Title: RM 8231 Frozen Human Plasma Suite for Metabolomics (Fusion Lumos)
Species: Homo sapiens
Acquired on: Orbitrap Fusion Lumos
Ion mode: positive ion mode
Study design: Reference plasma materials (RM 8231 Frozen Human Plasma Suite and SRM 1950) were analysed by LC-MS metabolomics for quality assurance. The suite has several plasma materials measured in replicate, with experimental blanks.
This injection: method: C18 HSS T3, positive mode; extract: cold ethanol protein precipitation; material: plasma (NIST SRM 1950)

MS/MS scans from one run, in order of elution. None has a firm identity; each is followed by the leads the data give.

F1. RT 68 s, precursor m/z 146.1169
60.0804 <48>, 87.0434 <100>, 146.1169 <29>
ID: Tentatively Deoxycarnitine, C[N+](C)(C)CCCC(=O)O (C7H16NO2, [M]+). Confidence 0.61.
Peaks:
- 146.1169 = C7H16NO2+ precursor
- 87.0434 = C4H7O2+ loss of C3H9N
- 60.0804 = C3H10N+ loss of C4H6O2
Chance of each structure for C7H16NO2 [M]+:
- Deoxycarnitine, C[N+](C)(C)CCCC(=O)O: 0.61
- Acetylcholine, CC(=O)OCC[N+](C)(C)C: 0.10
- not listed: 0.29

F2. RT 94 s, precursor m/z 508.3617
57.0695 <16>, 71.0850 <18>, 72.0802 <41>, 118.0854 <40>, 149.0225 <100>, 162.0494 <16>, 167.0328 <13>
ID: Fragments with one fitting formula: 118.0854 C5H12NO2+, 72.0802 C4H10N+, 71.0850 C5H11+, 57.0695 C4H9+. No formula scored well. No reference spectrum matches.

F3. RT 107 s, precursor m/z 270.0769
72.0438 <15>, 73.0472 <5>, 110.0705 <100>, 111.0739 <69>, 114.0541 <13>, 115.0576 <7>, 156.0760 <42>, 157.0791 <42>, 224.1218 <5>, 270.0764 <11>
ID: Fragments with one fitting formula: 114.0541 C5H8NO2+, 72.0438 C3H6NO+. No formula scored well. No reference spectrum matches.
